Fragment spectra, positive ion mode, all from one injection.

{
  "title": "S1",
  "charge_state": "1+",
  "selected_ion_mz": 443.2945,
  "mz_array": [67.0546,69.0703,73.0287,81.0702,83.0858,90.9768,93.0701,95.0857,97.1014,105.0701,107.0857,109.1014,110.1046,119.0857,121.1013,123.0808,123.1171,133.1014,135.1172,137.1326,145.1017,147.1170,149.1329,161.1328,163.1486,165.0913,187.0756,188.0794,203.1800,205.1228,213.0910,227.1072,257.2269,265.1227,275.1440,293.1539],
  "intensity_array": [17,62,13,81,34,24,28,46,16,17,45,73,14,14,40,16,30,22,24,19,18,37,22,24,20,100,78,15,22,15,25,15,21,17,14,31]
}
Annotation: Best ion formula, uncertain: C31H39O2+. Confidence 0.87. Retention time: 422 s.
Ranked candidates: CC(=CCCC(C)=CCC1=C(C)C(=O)c2ccccc2C1=O)CCC=C(C)CCC1OC1(C)C as [M+H-H2O]+ (0.08); omega-hydroxymenaquinone-4, CC(=CCCC(C)=CCCC(C)=CCCC(C)=CCC1=C(C)C(=O)c2ccccc2C1=O)CO as [M+H-H2O]+ (0.08); CC(C)=CCCC(C)=CCCC(C)=CC=CC(C)=CCC1=C(C)C(=O)c2ccccc2C1=O as [M+H]+ (in silico) (0.06); not listed (0.78)
Peaks: 67.0546 C5H7+; 69.0703 C5H9+; 73.0287 C3H5O2+; 81.0702 C6H9+; 83.0858 C6H11+; 93.0701 C7H9+; 95.0857 C7H11+; 97.1014 C7H13+; 105.0701 C8H9+; 107.0857 C8H11+; 109.1014 C8H13+; 119.0857 C9H11+; 121.1013 C9H13+; 123.0808 C8H11O+; 123.1171 C9H15+; 133.1014 C10H13+; 135.1172 C10H15+; 137.1326 C10H17+; 145.1017 C11H13+; 147.1170 C11H15+; 149.1329 C11H17+; 161.1328 C12H17+; 163.1486 C12H19+; 165.0913 C10H13O2+; 187.0756 C12H11O2+; 203.1800 C15H23+; 205.1228 C13H17O2+; 213.0910 C14H13O2+; 227.1072 C15H15O2+; 257.2269 C19H29+; 265.1227 C18H17O2+; 275.1440 C20H19O+; 293.1539 C20H21O2+

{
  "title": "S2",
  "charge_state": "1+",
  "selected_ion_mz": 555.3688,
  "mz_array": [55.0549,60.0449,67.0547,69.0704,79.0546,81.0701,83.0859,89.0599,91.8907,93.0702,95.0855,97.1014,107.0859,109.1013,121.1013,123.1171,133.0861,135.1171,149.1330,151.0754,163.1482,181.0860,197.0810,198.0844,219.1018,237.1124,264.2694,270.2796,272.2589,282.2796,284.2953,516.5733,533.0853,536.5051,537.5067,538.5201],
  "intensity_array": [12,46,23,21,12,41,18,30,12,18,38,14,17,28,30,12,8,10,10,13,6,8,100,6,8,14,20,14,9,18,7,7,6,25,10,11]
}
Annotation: Ion formula C34H51O6+; adduct and structure open. This scan alone may not settle the call. Confidence 0.92. Retention time: 425 s.
Peaks: 55.0549 C4H7+; 67.0547 C5H7+; 69.0704 C5H9+; 79.0546 C6H7+; 81.0701 C6H9+; 83.0859 C6H11+; 93.0702 C7H9+; 95.0855 C7H11+; 97.1014 C7H13+; 107.0859 C8H11+; 109.1013 C8H13+; 121.1013 C9H13+; 123.1171 C9H15+; 135.1171 C10H15+; 149.1330 C11H17+; 151.0754 C9H11O2+; 163.1482 C12H19+; 181.0860 C10H13O3+; 197.0810 C10H13O4+; 219.1018 C13H15O3+; 237.1124 C13H17O4+

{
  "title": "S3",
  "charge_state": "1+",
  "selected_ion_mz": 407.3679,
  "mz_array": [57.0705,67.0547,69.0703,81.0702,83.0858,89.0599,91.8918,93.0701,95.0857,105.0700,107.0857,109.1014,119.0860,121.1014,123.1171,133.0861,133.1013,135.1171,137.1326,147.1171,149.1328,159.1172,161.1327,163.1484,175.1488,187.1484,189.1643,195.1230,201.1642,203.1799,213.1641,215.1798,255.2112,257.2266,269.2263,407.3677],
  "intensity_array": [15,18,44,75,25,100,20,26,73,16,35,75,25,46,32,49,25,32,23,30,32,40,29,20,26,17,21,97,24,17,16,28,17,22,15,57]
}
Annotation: Ion formula C30H47+; adduct and structure open. This scan alone may not settle the call. Confidence 0.95. Retention time: 417 s.
Peaks: 57.0705 C4H9+; 67.0547 C5H7+; 69.0703 C5H9+; 81.0702 C6H9+; 83.0858 C6H11+; 93.0701 C7H9+; 95.0857 C7H11+; 105.0700 C8H9+; 107.0857 C8H11+; 109.1014 C8H13+; 119.0860 C9H11+; 121.1014 C9H13+; 123.1171 C9H15+; 133.1013 C10H13+; 135.1171 C10H15+; 137.1326 C10H17+; 147.1171 C11H15+; 149.1328 C11H17+; 159.1172 C12H15+; 161.1327 C12H17+; 163.1484 C12H19+; 175.1488 C13H19+; 187.1484 C14H19+; 189.1643 C14H21+; 201.1642 C15H21+; 203.1799 C15H23+; 213.1641 C16H21+; 215.1798 C16H23+; 255.2112 C19H27+; 257.2266 C19H29+; 269.2263 C20H29+; 407.3677 C30H47+ precursor

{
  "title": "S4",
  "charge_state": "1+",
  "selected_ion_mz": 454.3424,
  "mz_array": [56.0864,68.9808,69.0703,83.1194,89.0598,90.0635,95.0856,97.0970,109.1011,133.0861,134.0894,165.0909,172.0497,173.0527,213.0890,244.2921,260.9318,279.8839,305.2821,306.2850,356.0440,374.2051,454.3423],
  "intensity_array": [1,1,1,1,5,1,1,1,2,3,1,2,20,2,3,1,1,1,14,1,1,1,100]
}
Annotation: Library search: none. No confident formula. By mass alone: 133.0861 C6H13O3+, 109.1011 C8H13+, 95.0856 C7H11+, 89.0598 C4H9O2+. Possible markers: 89.0598 (polyethylene glycol unit). Retention time: 420 s.

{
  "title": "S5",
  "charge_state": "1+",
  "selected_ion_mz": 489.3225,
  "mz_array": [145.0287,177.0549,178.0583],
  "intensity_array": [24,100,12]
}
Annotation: Best ion formula, uncertain: C29H45O6+. Confidence 0.72. Retention time: 418 s.
Peaks: 145.0287 C9H5O2+; 177.0549 C10H9O3+

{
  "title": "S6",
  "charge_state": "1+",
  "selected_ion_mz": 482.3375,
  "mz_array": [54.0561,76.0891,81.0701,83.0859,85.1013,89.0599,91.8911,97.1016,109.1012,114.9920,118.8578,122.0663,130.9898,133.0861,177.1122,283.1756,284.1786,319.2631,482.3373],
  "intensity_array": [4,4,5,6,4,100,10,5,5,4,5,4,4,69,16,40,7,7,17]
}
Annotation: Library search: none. No confident formula. By mass alone: 133.0861 C6H13O3+, 89.0599 C4H9O2+, 83.0859 C6H11+. Possible markers: 133.0861 (polyethylene glycol unit), 89.0599 (polyethylene glycol unit). Retention time: 419 s.

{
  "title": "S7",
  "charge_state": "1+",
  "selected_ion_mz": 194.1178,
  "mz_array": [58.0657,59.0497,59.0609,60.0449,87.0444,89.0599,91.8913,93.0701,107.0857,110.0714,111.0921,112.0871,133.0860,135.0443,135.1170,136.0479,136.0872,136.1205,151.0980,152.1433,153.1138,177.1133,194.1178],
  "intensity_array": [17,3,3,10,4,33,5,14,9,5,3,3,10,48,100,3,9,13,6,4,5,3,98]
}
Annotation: Best ion formula, uncertain: C11H16NO2+. This scan alone may not settle the call. Confidence 0.78. Retention time: 419 s.
Ranked candidates: (3-carboxyphenyl)methyl-trimethylazanium, C[N+](C)(C)Cc1cccc(C(=O)O)c1 as [M]+ (0.24); (4-carboxyphenyl)methyl-trimethylazanium, C[N+](C)(C)Cc1ccc(C(=O)O)cc1 as [M]+ (0.13); 1,3-Benzodioxolylbutanamine, CCC(N)Cc1ccc2c(c1)OCO2 as [M+H]+ (0.05); not listed (0.58)
Peaks: 58.0657 C3H8N+; 60.0449 C2H6NO+; 93.0701 C7H9+; 107.0857 C8H11+; 135.0443 C8H7O2+; 135.1170 C10H15+; 194.1178 C11H16NO2+ precursor

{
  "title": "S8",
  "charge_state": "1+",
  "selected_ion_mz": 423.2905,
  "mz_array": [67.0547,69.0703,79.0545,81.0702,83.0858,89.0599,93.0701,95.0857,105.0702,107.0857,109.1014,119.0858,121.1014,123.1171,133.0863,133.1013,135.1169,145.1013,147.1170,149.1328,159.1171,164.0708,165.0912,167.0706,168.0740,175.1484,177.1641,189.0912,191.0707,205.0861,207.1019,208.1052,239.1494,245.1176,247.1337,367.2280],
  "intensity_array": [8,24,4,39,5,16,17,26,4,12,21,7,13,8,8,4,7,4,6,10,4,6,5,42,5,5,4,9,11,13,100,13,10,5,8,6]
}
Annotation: Best ion formula, uncertain: C28H39O3+. Confidence 0.54. Retention time: 414 s.
Peaks: 67.0547 C5H7+; 69.0703 C5H9+; 79.0545 C6H7+; 81.0702 C6H9+; 83.0858 C6H11+; 93.0701 C7H9+; 95.0857 C7H11+; 105.0702 C8H9+; 107.0857 C8H11+; 109.1014 C8H13+; 119.0858 C9H11+; 121.1014 C9H13+; 123.1171 C9H15+; 133.1013 C10H13+; 135.1169 C10H15+; 145.1013 C11H13+; 147.1170 C11H15+; 149.1328 C11H17+; 159.1171 C12H15+; 165.0912 C10H13O2+; 167.0706 C9H11O3+; 175.1484 C13H19+; 177.1641 C13H21+; 189.0912 C12H13O2+; 191.0707 C11H11O3+; 205.0861 C12H13O3+; 207.1019 C12H15O3+; 245.1176 C15H17O3+; 247.1337 C15H19O3+; 367.2280 C24H31O3+

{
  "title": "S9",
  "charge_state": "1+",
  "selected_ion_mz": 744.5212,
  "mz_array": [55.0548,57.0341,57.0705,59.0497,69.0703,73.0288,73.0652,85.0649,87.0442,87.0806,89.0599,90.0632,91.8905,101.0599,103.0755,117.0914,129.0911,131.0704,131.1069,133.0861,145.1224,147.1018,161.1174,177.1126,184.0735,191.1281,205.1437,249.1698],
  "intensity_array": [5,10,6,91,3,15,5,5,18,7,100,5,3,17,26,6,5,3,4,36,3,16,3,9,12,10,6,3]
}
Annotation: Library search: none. No confident formula. By mass alone: 147.1018 C7H15O3+, 133.0861 C6H13O3+, 117.0914 C6H13O2+, 103.0755 C5H11O2+, 101.0599 C5H9O2+, 89.0599 C4H9O2+, 87.0806 C5H11O+, 87.0442 C4H7O2+, 73.0288 C3H5O2+, 59.0497 C3H7O+, 57.0341 C3H5O+. Possible markers: 133.0861 (polyethylene glycol unit), 89.0599 (polyethylene glycol unit). Retention time: 421 s.

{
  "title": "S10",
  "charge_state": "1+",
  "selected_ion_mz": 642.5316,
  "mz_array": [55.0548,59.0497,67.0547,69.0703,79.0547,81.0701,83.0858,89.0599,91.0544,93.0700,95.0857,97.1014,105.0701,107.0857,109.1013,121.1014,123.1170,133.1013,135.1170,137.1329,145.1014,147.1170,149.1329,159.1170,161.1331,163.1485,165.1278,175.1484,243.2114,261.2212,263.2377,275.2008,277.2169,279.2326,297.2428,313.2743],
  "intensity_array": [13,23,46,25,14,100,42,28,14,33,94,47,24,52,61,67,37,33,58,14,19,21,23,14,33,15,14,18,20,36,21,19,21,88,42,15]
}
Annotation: Best ion formula, uncertain: C37H72NO7+. Confidence 0.52. Retention time: 417 s.
Peaks: 55.0548 C4H7+; 59.0497 C3H7O+; 67.0547 C5H7+; 69.0703 C5H9+; 79.0547 C6H7+; 81.0701 C6H9+; 83.0858 C6H11+; 91.0544 C7H7+; 93.0700 C7H9+; 95.0857 C7H11+; 97.1014 C7H13+; 105.0701 C8H9+; 107.0857 C8H11+; 109.1013 C8H13+; 121.1014 C9H13+; 123.1170 C9H15+; 133.1013 C10H13+; 135.1170 C10H15+; 137.1329 C10H17+; 145.1014 C11H13+; 147.1170 C11H15+; 149.1329 C11H17+; 159.1170 C12H15+; 161.1331 C12H17+; 163.1485 C12H19+; 165.1278 C11H17O+; 175.1484 C13H19+; 243.2114 C18H27+; 261.2212 C18H29O+; 263.2377 C18H31O+; 275.2008 C18H27O2+; 277.2169 C18H29O2+; 279.2326 C18H31O2+; 297.2428 C18H33O3+; 313.2743 C19H37O3+

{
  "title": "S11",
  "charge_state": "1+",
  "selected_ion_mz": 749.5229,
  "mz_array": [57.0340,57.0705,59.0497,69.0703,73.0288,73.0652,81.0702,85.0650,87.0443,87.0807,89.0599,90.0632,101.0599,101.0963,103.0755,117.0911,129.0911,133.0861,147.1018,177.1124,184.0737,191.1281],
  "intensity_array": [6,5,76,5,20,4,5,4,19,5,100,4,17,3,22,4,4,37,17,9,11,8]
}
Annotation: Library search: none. Candidate ion formulas, none certain: C43H73O10+, score 0.17. By mass alone: 147.1018 C7H15O3+, 133.0861 C6H13O3+, 103.0755 C5H11O2+, 101.0599 C5H9O2+, 89.0599 C4H9O2+, 87.0807 C5H11O+, 87.0443 C4H7O2+, 81.0702 C6H9+, 73.0288 C3H5O2+, 59.0497 C3H7O+, 57.0340 C3H5O+. Possible markers: 133.0861 (polyethylene glycol unit), 89.0599 (polyethylene glycol unit). Retention time: 413 s.

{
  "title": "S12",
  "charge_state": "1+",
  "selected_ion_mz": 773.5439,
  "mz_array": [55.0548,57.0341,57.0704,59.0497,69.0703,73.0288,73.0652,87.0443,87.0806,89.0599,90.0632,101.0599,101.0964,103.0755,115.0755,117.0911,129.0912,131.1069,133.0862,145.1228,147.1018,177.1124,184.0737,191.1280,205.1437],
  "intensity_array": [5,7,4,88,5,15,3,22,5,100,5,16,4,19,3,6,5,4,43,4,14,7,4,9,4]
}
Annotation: Best ion formula, uncertain: C44H79NaO7P+. This ion alone may not settle the call. Confidence 0.69. Retention time: 422 s.
Peaks: 55.0548 C4H7+; 57.0341 C3H5O+; 57.0704 C4H9+; 59.0497 C3H7O+; 69.0703 C5H9+; 73.0288 C3H5O2+; 87.0443 C4H7O2+; 87.0806 C5H11O+; 101.0599 C5H9O2+; 103.0755 C5H11O2+; 117.0911 C6H13O2+; 129.0912 C7H13O2+; 131.1069 C7H15O2+; 147.1018 C7H15O3+; 191.1280 C9H19O4+; 205.1437 C10H21O4+

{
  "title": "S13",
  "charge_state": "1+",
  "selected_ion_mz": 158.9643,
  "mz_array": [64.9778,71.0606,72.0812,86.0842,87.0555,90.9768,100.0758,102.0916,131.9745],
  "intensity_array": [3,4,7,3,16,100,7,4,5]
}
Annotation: Reads as inorganic or metal-containing ion. This scan alone may not settle the call. Confidence 0.78. Retention time: 421 s.

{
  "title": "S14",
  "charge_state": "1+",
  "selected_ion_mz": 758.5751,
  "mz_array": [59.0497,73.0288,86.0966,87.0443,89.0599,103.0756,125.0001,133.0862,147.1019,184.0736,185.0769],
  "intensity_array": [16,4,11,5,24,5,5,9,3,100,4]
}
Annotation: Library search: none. No confident formula. By mass alone: 133.0862 C6H13O3+, 89.0599 C4H9O2+, 86.0966 C5H12N+, 59.0497 C3H7O+. Possible markers: 89.0599 (polyethylene glycol unit). Retention time: 414 s.

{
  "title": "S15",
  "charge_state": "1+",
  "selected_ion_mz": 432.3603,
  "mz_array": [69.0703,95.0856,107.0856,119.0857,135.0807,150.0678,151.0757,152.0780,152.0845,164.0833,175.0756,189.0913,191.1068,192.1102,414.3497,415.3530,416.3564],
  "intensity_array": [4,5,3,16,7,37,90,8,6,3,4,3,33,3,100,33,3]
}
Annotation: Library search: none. Candidate ion formulas, none certain: C24H51NO3P+, score 0.17; C26H46N3O2+, score 0.11. Mass differences fit H2O to 414.3497. By mass alone: 151.0757 C9H11O2+, 135.0807 C9H11O+, 119.0857 C9H11+, 95.0856 C7H11+. Retention time: 420 s.

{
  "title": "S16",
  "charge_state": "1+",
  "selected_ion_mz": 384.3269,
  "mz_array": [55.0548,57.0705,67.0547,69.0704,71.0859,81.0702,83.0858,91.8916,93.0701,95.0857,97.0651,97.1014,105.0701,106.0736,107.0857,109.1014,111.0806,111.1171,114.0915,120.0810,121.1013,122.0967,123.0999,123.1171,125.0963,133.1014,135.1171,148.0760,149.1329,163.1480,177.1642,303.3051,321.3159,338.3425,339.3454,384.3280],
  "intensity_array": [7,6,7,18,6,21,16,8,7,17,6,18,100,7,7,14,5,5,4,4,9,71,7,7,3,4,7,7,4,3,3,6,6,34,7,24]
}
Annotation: A weak lead: FA 18:2 amide of phenethylamine, C26H41NO, [M+H]+. Confidence 0.56. Retention time: 415 s.
Peaks: 55.0548 C4H7+; 57.0705 C4H9+; 67.0547 C5H7+; 69.0704 C5H9+; 71.0859 C5H11+; 81.0702 C6H9+; 83.0858 C6H11+; 93.0701 C7H9+; 95.0857 C7H11+; 97.0651 C6H9O+; 97.1014 C7H13+; 105.0701 C8H9+; 107.0857 C8H11+; 109.1014 C8H13+; 111.0806 C7H11O+; 111.1171 C8H15+; 121.1013 C9H13+; 122.0967 C8H12N+; 123.1171 C9H15+; 133.1014 C10H13+; 135.1171 C10H15+; 148.0760 C9H10NO+; 303.3051 C22H39+; 384.3280 C26H42NO+ precursor

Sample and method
Organism: Mus musculus
Mass spectrometer: Q Exactive
Sample: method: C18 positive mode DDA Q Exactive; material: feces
Title: Maternal Infant Mouse Antibiotics
Accession: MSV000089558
